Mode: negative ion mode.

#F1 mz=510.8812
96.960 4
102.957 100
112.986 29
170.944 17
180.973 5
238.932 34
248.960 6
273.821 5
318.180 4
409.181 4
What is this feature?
Reads as inorganic or metal-containing ion. Confidence 0.80. Eluted at 376 s. CE 30.

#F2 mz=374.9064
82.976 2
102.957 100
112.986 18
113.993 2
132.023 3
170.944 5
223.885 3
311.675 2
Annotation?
Probably not a sample metabolite as such: salt cluster ion, C5H5O10ClNa5-. Confidence 0.97. Eluted at 376 s. CE 30.

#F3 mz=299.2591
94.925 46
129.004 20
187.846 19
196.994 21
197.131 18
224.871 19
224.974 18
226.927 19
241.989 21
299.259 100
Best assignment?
Best ion formula, uncertain: C18H35O3-. Much of the strong signal is not assigned to this ion. Eluted at 377 s. CE 30.

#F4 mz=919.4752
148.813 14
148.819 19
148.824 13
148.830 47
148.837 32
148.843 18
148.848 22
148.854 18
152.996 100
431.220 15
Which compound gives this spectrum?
Best ion formula, uncertain: C45H77O15P2-. This scan alone may not settle the call. Much of the strong signal is not assigned to this ion. Eluted at 372 s. CE 30.

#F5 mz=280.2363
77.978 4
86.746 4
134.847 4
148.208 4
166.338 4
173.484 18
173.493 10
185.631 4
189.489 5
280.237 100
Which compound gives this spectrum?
The ion is C18H31O2-. The selected precursor is its M+1 isotope peak. Eluted at 372 s. CE 30.

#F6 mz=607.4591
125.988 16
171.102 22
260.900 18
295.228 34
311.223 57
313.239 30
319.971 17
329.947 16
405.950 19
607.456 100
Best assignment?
Best ion formula, uncertain: C36H63O7-. Eluted at 371 s. CE 30.

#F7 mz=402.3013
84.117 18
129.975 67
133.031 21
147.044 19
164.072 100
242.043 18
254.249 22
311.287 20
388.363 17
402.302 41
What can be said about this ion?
Tentatively Phe-C16:0, CCCCCCCCCCCCCCCC(=O)NC(Cc1ccccc1)C(=O)O or a related isomer (C25H41NO3, [M-H]-). Much of the strong signal is not assigned to this ion. Eluted at 375 s. CE 30.

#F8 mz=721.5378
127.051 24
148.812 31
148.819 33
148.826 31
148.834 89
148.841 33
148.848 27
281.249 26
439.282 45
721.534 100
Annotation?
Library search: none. No formula scored well. Eluted at 373 s. CE 30.

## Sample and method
Species: Helicoverpa armigera
MS platform: Thermo Fusion Tribrid Orbitrap
Study design: Helicoverpa armigera larvae were fed an artificial diet with or without a recombinant Capsicum annuum protease inhibitor (rCanPI-7). Whole larvae were sampled at early, mid and late response times for lipidomics to study metabolic and lipid adaptation to dietary protease inhibitor stress.
Time: mid response (12-24 h)
Method: negative mode
Treatment: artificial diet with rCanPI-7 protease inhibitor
Medium: artificial diet
Material: whole larvae
Data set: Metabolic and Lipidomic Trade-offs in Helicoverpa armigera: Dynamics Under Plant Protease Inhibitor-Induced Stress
